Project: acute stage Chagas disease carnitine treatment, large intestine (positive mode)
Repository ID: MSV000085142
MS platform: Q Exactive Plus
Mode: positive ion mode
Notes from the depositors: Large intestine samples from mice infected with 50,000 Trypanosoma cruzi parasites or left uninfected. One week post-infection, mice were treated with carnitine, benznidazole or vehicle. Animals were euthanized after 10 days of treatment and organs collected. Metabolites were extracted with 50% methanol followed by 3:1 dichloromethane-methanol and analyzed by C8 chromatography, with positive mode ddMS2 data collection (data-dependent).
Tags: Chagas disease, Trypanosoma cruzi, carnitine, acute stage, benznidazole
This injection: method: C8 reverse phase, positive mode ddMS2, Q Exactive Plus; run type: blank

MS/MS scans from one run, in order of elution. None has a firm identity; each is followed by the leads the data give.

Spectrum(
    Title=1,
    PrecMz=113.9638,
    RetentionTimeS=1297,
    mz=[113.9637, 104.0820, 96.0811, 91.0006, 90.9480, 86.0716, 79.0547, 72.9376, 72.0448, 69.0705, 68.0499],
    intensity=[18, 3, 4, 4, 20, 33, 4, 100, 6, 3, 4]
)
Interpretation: Likely iron adduct ion: FeC2H4NO+. (p = 0.97)

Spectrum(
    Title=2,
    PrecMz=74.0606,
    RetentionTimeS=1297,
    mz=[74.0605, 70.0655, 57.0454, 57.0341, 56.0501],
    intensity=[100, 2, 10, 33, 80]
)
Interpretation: Best ion formula, uncertain: C3H8NO+. (p = 0.89).
Peak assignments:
  56.0501: C3H6N+ loss of H2O
  57.0341: C3H5O+ loss of NH3
  74.0605: C3H8NO+ precursor
Possible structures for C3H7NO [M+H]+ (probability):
  2-aminoprop-2-en-1-ol, C=C(N)CO 0.15
  N-Methylacetamide, CNC(C)=O 0.11
  Propanamide, CCC(N)=O 0.09
  3-aminoprop-2-en-1-ol, NC=CCO 0.08
  Aminoacetone, CC(=O)CN 0.07
  none of these 0.50

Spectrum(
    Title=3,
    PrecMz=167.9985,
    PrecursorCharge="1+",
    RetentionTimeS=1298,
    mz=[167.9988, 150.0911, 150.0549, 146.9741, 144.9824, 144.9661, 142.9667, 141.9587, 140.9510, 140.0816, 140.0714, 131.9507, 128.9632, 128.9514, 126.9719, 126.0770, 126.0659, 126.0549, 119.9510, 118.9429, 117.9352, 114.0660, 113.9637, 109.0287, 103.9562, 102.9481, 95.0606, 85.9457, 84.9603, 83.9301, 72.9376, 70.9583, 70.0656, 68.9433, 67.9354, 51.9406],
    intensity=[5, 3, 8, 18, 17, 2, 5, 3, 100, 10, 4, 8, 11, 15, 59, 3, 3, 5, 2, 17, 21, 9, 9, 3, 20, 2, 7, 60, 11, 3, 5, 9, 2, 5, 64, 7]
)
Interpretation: Reads as inorganic or metal-containing ion. (p = 0.80)

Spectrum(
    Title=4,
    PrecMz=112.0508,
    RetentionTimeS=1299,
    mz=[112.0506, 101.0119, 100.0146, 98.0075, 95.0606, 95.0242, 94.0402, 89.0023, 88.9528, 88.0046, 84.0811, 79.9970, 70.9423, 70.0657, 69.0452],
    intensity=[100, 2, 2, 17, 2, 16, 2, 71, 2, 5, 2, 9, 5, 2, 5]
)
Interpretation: Best ion formula, uncertain: C4H6N3O+.

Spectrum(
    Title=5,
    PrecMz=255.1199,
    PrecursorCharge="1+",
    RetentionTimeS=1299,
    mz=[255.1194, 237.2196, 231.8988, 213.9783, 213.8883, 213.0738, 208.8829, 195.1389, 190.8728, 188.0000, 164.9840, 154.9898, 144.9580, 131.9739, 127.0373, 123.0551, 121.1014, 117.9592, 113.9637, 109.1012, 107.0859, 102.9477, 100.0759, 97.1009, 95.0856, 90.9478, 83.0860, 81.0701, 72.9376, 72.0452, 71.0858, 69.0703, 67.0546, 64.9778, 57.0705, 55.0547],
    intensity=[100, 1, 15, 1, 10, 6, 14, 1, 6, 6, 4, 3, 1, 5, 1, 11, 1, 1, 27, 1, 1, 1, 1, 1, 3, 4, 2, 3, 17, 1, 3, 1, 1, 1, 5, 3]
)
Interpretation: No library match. No confident formula. Losses from the precursor: C3H6 to 213.0738. Low-mass fragments fit 123.0551 C6H7N2O+, 109.1012 C8H13+, 95.0856 C7H11+, 83.0860 C6H11+, 81.0701 C6H9+, 71.0858 C5H11+, 69.0703 C5H9+, 67.0546 C5H7+, 55.0547 C4H7+.

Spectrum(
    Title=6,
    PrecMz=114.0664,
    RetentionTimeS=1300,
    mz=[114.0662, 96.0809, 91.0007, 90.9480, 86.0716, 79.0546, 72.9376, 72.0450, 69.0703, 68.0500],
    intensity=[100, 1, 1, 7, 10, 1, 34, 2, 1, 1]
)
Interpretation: Best ion formula, uncertain: C4H8N3O+.

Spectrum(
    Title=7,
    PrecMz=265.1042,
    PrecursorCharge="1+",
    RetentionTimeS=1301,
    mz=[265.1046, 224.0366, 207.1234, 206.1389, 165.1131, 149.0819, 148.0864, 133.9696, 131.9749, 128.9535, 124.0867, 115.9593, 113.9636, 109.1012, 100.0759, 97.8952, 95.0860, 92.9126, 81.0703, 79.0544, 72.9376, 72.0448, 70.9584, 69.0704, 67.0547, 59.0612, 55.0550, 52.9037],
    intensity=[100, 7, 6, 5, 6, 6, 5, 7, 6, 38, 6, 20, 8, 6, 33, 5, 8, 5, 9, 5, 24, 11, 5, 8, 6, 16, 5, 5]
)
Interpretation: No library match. No confident formula. Low-mass fragments fit 165.1131 C8H13N4+, 149.0819 C7H9N4+, 124.0867 C6H10N3+, 109.1012 C8H13+, 100.0759 C5H10NO+, 95.0860 C7H11+, 81.0703 C6H9+, 79.0544 C6H7+, 72.0448 C3H6NO+, 69.0704 C5H9+, 67.0547 C5H7+.

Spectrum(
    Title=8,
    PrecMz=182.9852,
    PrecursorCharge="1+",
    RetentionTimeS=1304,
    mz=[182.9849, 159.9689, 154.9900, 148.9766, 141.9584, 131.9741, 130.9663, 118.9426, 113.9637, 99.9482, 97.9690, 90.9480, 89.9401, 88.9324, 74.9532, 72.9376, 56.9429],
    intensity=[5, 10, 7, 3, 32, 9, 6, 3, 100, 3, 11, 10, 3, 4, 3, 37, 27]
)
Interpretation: Reads as inorganic or metal-containing ion. (p = 0.80)

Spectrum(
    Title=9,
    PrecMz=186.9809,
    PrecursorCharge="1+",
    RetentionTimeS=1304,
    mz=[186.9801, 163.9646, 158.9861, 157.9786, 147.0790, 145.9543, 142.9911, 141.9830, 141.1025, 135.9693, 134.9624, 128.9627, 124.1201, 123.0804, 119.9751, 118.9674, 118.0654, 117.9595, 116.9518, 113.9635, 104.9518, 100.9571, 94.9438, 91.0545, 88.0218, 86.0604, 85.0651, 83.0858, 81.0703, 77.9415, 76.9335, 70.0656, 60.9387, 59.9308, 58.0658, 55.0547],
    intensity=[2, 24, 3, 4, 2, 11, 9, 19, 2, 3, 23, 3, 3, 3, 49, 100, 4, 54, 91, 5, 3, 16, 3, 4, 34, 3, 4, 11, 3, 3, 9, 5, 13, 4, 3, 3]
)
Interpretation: Reads as inorganic or metal-containing ion. (p = 0.80)

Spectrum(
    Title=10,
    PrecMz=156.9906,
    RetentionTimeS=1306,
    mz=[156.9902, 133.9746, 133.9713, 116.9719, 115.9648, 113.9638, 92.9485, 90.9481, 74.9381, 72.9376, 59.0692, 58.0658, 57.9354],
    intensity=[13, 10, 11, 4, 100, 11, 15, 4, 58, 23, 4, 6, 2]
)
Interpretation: Reads as inorganic or metal-containing ion. (p = 0.80)

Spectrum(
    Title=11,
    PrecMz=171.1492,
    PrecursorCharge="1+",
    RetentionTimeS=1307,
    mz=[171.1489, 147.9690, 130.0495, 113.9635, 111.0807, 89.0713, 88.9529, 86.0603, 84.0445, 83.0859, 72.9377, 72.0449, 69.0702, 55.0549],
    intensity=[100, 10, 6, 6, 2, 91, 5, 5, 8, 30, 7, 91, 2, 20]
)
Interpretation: [M+H]+ of C9H18N2O; best candidate, uncertain: 3-Cyclohexyl-1,1-dimethylurea, CN(C)C(=O)NC1CCCCC1. (p = 0.55).
Peak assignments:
  55.0549: C4H7+
  72.0449: C3H6NO+ loss of C6H13N
  83.0859: C6H11+ loss of C3H8N2O
  84.0445: C4H6NO+ loss of C5H13N
  86.0603: C4H8NO+ loss of C5H11N
  89.0713: C3H9N2O+ loss of C6H10
  171.1489: C9H19N2O+ precursor
Possible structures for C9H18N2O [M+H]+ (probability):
  3-Cyclohexyl-1,1-dimethylurea, CN(C)C(=O)NC1CCCCC1 0.55
  none of these 0.45

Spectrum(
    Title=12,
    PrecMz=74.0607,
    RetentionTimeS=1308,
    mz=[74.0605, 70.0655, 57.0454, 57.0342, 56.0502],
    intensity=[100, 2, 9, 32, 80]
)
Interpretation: Best ion formula, uncertain: C3H8NO+. (p = 0.83).
Peak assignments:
  56.0502: C3H6N+ loss of H2O
  57.0342: C3H5O+ loss of NH3
  74.0605: C3H8NO+ precursor
Possible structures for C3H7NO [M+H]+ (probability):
  2-aminoprop-2-en-1-ol, C=C(N)CO 0.09
  N-Methylacetamide, CNC(C)=O 0.08
  Propanamide, CCC(N)=O 0.07
  Aminoacetone, CC(=O)CN 0.06
  3-aminoprop-2-en-1-ol, NC=CCO 0.06
  none of these 0.64

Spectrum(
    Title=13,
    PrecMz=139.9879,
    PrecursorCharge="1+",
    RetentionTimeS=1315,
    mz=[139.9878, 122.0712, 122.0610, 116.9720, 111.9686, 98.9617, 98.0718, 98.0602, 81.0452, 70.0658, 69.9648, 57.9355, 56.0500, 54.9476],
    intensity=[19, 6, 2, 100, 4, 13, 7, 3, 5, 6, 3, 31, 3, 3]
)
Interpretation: Reads as inorganic or metal-containing ion. A better scan would help confirm this. (p = 0.78)

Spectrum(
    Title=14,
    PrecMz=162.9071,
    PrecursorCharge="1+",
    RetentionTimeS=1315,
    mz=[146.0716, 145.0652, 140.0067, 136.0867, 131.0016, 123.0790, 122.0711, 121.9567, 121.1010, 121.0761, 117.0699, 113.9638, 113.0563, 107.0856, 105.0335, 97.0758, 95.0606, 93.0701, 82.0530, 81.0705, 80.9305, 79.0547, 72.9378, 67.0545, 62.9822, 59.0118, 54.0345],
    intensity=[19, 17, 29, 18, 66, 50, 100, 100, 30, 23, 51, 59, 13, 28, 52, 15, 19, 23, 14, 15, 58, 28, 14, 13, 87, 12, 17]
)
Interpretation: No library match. No confident formula.

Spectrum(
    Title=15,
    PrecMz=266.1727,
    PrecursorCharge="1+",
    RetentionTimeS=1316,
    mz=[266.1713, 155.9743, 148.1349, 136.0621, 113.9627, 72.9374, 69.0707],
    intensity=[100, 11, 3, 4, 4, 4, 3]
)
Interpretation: Composition C13H25NNaO3+; not identified further. Another ion of the same compound would help confirm this.

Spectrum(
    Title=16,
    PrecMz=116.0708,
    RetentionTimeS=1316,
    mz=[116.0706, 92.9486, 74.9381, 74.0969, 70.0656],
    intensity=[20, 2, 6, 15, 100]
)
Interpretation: Likely Proline, O=C(O)C1CCCN1 or a close isomer (C5H9NO2, [M+H]+). (p = 0.81).
Peak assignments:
  70.0656: C4H8N+ loss of CH2O2
  116.0706: C5H10NO2+ precursor
Possible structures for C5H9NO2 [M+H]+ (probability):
  Proline, O=C(O)C1CCCN1 0.40
  2-(prop-1-enylamino)acetic acid, CC=CNCC(=O)O 0.03
  none of these 0.57
